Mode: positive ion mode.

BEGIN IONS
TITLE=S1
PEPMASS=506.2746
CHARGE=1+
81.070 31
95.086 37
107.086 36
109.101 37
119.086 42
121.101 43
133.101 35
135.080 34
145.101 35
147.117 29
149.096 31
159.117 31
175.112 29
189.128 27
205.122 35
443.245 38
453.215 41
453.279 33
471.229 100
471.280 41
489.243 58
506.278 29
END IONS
By mass alone: 159.117 C12H15+, 149.096 C10H13O+, 147.117 C11H15+, 145.101 C11H13+, 135.080 C9H11O+, 133.101 C10H13+, 121.101 C9H13+, 119.086 C9H11+, 109.101 C8H13+, 107.086 C8H11+, 95.086 C7H11+, 81.070 C6H9+. tR 555 s.

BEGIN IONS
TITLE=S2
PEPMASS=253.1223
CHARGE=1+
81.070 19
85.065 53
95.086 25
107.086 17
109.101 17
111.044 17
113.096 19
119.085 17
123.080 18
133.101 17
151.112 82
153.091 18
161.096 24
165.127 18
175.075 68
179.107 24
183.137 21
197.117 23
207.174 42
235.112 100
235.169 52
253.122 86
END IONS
The ion is C17H17O2+. tR 590 s.

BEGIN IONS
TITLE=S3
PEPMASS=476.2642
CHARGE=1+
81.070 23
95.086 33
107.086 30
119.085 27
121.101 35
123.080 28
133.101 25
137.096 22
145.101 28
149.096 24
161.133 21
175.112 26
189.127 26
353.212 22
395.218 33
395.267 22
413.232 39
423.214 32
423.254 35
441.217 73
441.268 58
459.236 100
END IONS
Losses from the precursor: NH3 to 459.236. By mass alone: 149.096 C10H13O+, 145.101 C11H13+, 137.096 C9H13O+, 133.101 C10H13+, 123.080 C8H11O+, 121.101 C9H13+, 119.085 C9H11+, 107.086 C8H11+, 95.086 C7H11+, 81.070 C6H9+. tR 562 s.

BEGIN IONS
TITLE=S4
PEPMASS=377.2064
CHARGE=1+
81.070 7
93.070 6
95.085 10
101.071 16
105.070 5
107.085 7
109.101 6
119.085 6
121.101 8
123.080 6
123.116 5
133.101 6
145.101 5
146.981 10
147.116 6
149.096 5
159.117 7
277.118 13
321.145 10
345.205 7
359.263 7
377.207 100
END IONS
Losses from the precursor: C4H8 to 321.145. By mass alone: 149.096 C10H13O+, 147.116 C11H15+, 145.101 C11H13+, 133.101 C10H13+, 123.116 C9H15+, 123.080 C8H11O+, 121.101 C9H13+, 119.085 C9H11+, 109.101 C8H13+, 107.085 C8H11+, 105.070 C8H9+, 101.071 C4H9N2O+, 95.085 C7H11+, 93.070 C7H9+, 81.070 C6H9+. tR 623 s.

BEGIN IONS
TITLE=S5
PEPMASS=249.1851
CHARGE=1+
95.049 11 C6H7O+
105.070 12 C8H9+
107.086 13 C8H11+
109.065 10 C7H9O+
119.086 14 C9H11+
121.101 9 C9H13+
123.044 29 C7H7O2+
133.101 15 C10H13+
145.101 14 C11H13+
147.081 9 C10H11O+
147.117 14 C11H15+
153.055 9
161.096 40 C11H13O+ loss of C5H12O
175.075 9
175.112 14 C12H15O+ loss of C4H10O
185.133 12 C14H17+ loss of C2H8O2
189.127 18 C13H17O+ loss of C3H8O
191.143 10 C13H19O+ loss of C3H6O
203.143 23 C14H19O+ loss of C2H6O
231.139 31
231.174 100 C16H23O+ loss of H2O
249.185 64 C16H25O2+ precursor
END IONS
Ion C16H25O2+, likely [M+H]+ of C16H24O2; structure open. Confidence 0.80. tR 549 s.

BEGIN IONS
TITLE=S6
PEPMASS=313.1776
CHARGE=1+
81.070 15 C6H9+
83.086 30 C6H11+
95.086 22 C7H11+
101.096 27 C6H13O+
105.034 11 C7H5O+
107.086 14 C8H11+
109.101 16 C8H13+
113.000 30
119.085 13 C9H11+
121.101 12 C9H13+
171.116 14 C13H15+
189.091 12 C12H13O2+
213.089 68
216.968 24
225.128 12
253.122 13 C17H17O2+ loss of C3H8O
253.159 13 C18H21O+ loss of C2H4O2
267.138 30 C18H19O2+ loss of C2H6O
267.175 23 C19H23O+ loss of CH2O2
295.133 30
295.171 39
313.180 100 C20H25O3+ precursor
END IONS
Tentative composition C20H25O3+. Confidence 0.79. tR 567 s.

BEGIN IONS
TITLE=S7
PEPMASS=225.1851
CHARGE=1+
81.070 58 C6H9+
85.065 25 C5H9O+
93.070 23 C7H9+
95.086 77 C7H11+
97.065 36 C6H9O+
99.044 22 C5H7O2+
107.086 31 C8H11+
109.065 26 C7H9O+
109.101 47 C8H13+
111.080 34 C7H11O+
119.085 25 C9H11+
121.101 21 C9H13+
123.080 30 C8H11O+
123.117 25 C9H15+
125.096 24 C8H13O+
133.101 31
137.132 24 C10H17+ loss of C4H8O2
139.112 36 C9H15O+ loss of C5H10O
169.086 100
189.164 34 C14H21+ loss of 2 H2O
207.174 29 C14H23O+ loss of H2O
225.184 76 C14H25O2+ precursor
END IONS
The ion is C14H25O2+. Confidence 1.00. tR 580 s.

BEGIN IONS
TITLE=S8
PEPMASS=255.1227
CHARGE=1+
81.070 17 C6H9+
83.086 16 C6H11+
95.085 38 C7H11+
99.080 17 C6H11O+
107.086 37 C8H11+
109.101 61 C8H13+
113.060 15 C6H9O2+
121.101 56 C9H13+
123.080 23 C8H11O+
135.117 30 C10H15+
137.096 21 C9H13O+
151.112 15 C10H15O+
161.132 26
177.164 24
179.143 26
191.179 74
195.137 24
209.117 56 C12H17O3+ loss of CH2O2
214.253 17
219.174 45
237.109 18
237.185 100
END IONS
Tentative composition C13H19O5+. Confidence 0.65. tR 558 s.

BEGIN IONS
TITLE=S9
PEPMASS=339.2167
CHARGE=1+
81.070 5 C6H9+
93.070 6 C7H9+
97.101 5 C7H13+
107.085 11 C8H11+
109.101 6 C8H13+
119.085 5 C9H11+
121.065 5 C8H9O+
123.080 9 C8H11O+
125.096 10 C8H13O+
133.101 5 C10H13+
135.080 13 C9H11O+
137.096 7 C9H13O+
153.091 6 C9H13O2+
163.075 87 C10H11O2+
189.112 7 C9H17O4+
243.174 9 C17H23O+ loss of C2H8O4
261.185 8 C17H25O2+ loss of C2H6O3
267.065 58
271.169 18 C18H23O2+ loss of CH8O3
289.180 100 C18H25O3+ loss of CH6O2
307.190 11 C18H27O4+ loss of CH4O
321.187 6
END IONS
A weak lead: FA 18:4;O3 methyl ester, C19H30O5, [M+H]+. Confidence 0.51. tR 577 s.

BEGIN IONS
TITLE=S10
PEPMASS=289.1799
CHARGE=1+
81.070 9 C6H9+
95.086 9 C7H11+
107.086 7 C8H11+
109.101 8 C8H13+
116.071 7
121.101 9 C9H13+
145.101 9 C11H13+
149.060 33 C9H9O2+
159.117 8 C12H15+
171.117 8 C13H15+
187.111 7 C13H15O+
189.127 8 C13H17O+
191.106 14 C12H15O2+ loss of C6H10O
197.132 8 C15H17+ loss of C3H8O3
201.127 7 C14H17O+ loss of C4H8O2
229.121 9 C15H17O2+ loss of C3H8O
229.158 10 C16H21O+ loss of C2H4O2
243.138 8 C16H19O2+ loss of C2H6O
243.174 11 C17H23O+ loss of CH2O2
271.133 16
271.169 65 C18H23O2+ loss of H2O
289.180 100 C18H25O3+ precursor
END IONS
Ion C18H25O3+, likely [M+H]+ of C18H24O3; structure open. Confidence 0.85. tR 543 s.

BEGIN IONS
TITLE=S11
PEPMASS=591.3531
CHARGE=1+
81.070 6 C6H9+
95.085 6 C7H11+
107.085 8 C8H11+
109.101 11 C8H13+
115.075 6 C6H11O2+
121.101 12 C9H13+
133.101 9 C10H13+
141.018 6 C6H5O4+
145.101 7 C11H13+
147.117 11 C11H15+
157.101 20 C12H13+
159.117 13 C12H15+
161.096 5 C11H13O+
171.117 6 C13H15+
173.132 5 C13H17+
175.112 7 C12H15O+
197.132 5 C15H17+
211.147 4 C16H19+
253.195 59 C19H25+
271.206 100 C19H27O+
415.320 27 C27H43O3+
591.355 5 C33H51O9+ precursor
END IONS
Ion C33H51O9+, likely [M+H]+ of C33H50O9; structure open. Confidence 0.81. tR 572 s.
Ranked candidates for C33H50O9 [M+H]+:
- 0.20 CC1CCC2(OC1)OC1CC3C4CC=C5CC(OC(=O)C(O)C(O)C(O)C(O)C=O)CCC5(C)C4CCC3(C)C1C2C
- 0.14 CC1CCC2(OC1)OC1CC3C4CC=C5CC(OC6OC(C(=O)O)C(O)C(O)C6O)CCC5(C)C4CCC3(C)C1C2C (in silico)
- 0.66 not listed

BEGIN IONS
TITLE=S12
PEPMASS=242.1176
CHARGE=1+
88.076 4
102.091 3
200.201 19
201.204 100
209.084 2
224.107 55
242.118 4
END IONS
The ion is C15H16NO2+. Some main peaks are unassigned, so the spectrum may be mixed. tR 607 s.

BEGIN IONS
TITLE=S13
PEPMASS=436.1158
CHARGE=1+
93.070 25 C7H9+
95.086 30 C7H11+
107.085 30 C8H11+
109.101 32 C8H13+
119.086 24 C9H11+
123.081 29 C8H11O+
133.101 24 C10H13+
135.080 23 C9H11O+
141.091 26 C8H13O2+
145.101 24 C11H13+
159.117 28 C12H15+
286.026 77 C15H9ClNO3+
327.232 44
337.216 25
355.227 47
373.239 68
383.219 38
390.072 24
401.191 30
401.234 100
419.201 34
419.252 64
END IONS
Tentative composition C21H23ClNO7+. Confidence 0.56. tR 578 s.

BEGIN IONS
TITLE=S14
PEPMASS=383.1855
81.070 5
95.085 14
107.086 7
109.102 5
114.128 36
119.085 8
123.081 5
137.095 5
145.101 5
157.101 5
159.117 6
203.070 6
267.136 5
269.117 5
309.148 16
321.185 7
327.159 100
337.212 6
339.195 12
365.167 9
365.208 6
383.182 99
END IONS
Losses from the precursor: CO2 to 339.195. By mass alone: 159.117 C12H15+, 123.081 C8H11O+, 119.085 C9H11+, 114.128 C7H16N+, 109.102 C8H13+, 107.086 C8H11+, 95.085 C7H11+, 81.070 C6H9+. tR 584 s.

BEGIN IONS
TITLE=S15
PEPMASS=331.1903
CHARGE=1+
81.070 15 C6H9+
93.070 12 C7H9+
95.086 16 C7H11+
105.070 13 C8H9+
107.085 19 C8H11+
119.085 18 C9H11+
121.101 13 C9H13+
145.101 14 C11H13+
159.117 15 C12H15+
171.117 14 C13H15+
183.117 12 C14H15+
197.132 14 C15H17+
211.147 14 C16H19+
225.164 12 C17H21+
239.179 15 C18H23+ loss of C2H4O4
253.158 20 C18H21O+ loss of C2H6O3
267.174 16 C19H23O+ loss of CH2O2 + H2O
271.169 23 C18H23O2+ loss of C2H4O2
285.185 34 C19H25O2+ loss of CH2O2
295.169 13 C20H23O2+ loss of 2 H2O
313.179 53
331.190 100 C20H27O4+ precursor
END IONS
The ion is C20H27O4+. Confidence 1.00. tR 553 s.

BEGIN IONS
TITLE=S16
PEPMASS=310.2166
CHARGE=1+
81.070 5 C6H9+
88.076 5 C4H10NO+
91.054 7 C7H7+
95.086 7 C7H11+
98.984 22
105.070 7 C8H9+
107.086 9 C8H11+
109.101 6 C8H13+
119.085 6 C9H11+
145.101 8 C11H13+
149.096 6 C10H13O+
166.094 5
181.086 16
181.101 5 C14H13+
237.112 5
254.190 9 C18H24N+ loss of C3H4O
265.179 16
275.201 12
292.137 5
292.199 11
293.211 8
310.216 100 C21H28NO+ precursor
END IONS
Tentative composition C21H28NO+. Confidence 0.69. tR 613 s.

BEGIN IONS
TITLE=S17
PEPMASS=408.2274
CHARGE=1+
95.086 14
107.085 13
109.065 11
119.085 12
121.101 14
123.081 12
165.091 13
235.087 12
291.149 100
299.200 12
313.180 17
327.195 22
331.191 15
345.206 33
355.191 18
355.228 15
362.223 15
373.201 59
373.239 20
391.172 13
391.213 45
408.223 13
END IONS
Losses from the precursor: CH2O2 to 362.223. By mass alone: 123.081 C8H11O+, 121.101 C9H13+, 119.085 C9H11+, 109.065 C7H9O+, 107.085 C8H11+, 95.086 C7H11+. tR 552 s.

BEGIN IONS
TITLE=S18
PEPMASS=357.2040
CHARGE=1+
81.070 4 C6H9+
93.070 4 C7H9+
95.086 6 C7H11+
107.085 6 C8H11+
109.101 4 C8H13+
119.085 5 C9H11+
121.101 5 C9H13+
123.080 6 C8H11O+
133.101 4 C10H13+
135.081 3 C9H11O+
135.117 4 C10H15+
145.101 4 C11H13+
157.101 3 C12H13+
159.117 4 C12H15+
171.117 4 C13H15+
297.149 4
297.185 4 C20H25O2+ loss of H5NaO2
311.165 4
311.201 6
339.159 8
339.196 14
357.205 100 C20H30NaO4+ precursor
END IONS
Tentative composition C20H30NaO4+. Confidence 0.60. tR 570 s.

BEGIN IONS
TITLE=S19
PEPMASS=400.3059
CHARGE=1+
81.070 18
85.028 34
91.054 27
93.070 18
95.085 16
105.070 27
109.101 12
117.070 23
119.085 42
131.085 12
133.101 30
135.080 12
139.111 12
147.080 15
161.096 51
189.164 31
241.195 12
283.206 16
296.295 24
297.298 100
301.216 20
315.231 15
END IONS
By mass alone: 139.111 C9H15O+, 135.080 C9H11O+, 133.101 C10H13+, 131.085 C10H11+, 119.085 C9H11+, 117.070 C9H9+, 109.101 C8H13+, 105.070 C8H9+, 95.085 C7H11+, 93.070 C7H9+, 91.054 C7H7+, 85.028 C4H5O2+, 81.070 C6H9+. tR 611 s.

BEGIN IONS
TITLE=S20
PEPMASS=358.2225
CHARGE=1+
95.086 12 C7H11+
107.086 14 C8H11+
115.039 11 C5H7O3+
119.086 28 C9H11+
133.101 13 C10H13+
137.096 12 C9H13O+
151.039 29 C8H7O3+
165.091 58 C10H13O2+
179.106 34 C11H15O2+
183.065 32 C9H11O4+
189.091 11 C12H13O2+
196.996 34
207.102 100
209.153 31 C13H21O2+
221.116 11
225.112 69 C12H17O4+
239.128 56 C13H19O4+
291.160 27 C17H23O4+ loss of CH9NO2
295.165 12
309.170 38 C17H25O5+ loss of CH7NO
323.186 16 C18H27O5+ loss of H2O + NH3
340.195 13
END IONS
Ion C18H32NO6+, likely [M+NH4]+ of C18H28O6; structure open. Confidence 0.94. tR 559 s.

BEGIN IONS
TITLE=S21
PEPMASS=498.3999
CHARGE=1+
81.070 21 C6H9+
89.060 12 C4H9O2+
93.070 16 C7H9+
95.086 22 C7H11+
107.085 19 C8H11+
109.065 12 C7H9O+
109.101 20 C8H13+
115.112 48 C7H15O+
117.091 28 C6H13O2+
119.086 17 C9H11+
121.101 14 C9H13+
123.080 13 C8H11O+
133.101 16 C10H13+
135.117 13 C10H15+
157.101 12 C12H13+
159.117 13 C12H15+
173.154 80 C10H21O2+
175.111 14 C12H15O+
236.149 100 C10H22NO5+
463.243 12
480.368 32
481.301 12
END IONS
The ion is C25H56NO8+. Likely class: Organooxygen compounds. This scan alone may not settle the call. Confidence 0.94. tR 621 s.

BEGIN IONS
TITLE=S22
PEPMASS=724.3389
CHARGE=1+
81.070 6 C6H9+
87.044 16 C4H7O2+
89.060 10 C4H9O2+
95.085 11 C7H11+
107.086 7 C8H11+
109.102 6 C8H13+
119.085 6 C9H11+
125.060 6 C7H9O2+
149.096 6 C10H13O+
155.070 100 C8H11O3+
173.081 15 C8H13O4+
175.111 6 C12H15O+
209.117 7 C12H17O3+
215.145 6
230.248 20 C14H32NO+
241.107 15 C12H17O5+
255.138 5 C17H19O2+
259.118 19 C12H19O6+
334.278 7
345.154 9 C16H25O8+
431.199 6
653.310 5
END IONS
Tentative composition C32H54NO17+. Confidence 0.83. tR 563 s.

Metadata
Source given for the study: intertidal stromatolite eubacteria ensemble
MS platform: Q Exactive
Setting: stromatolite barrage pool
Site: S1
Material: pool water (dissolved organic matter)
Method: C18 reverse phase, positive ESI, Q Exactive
Extract: methanol (100%)
Data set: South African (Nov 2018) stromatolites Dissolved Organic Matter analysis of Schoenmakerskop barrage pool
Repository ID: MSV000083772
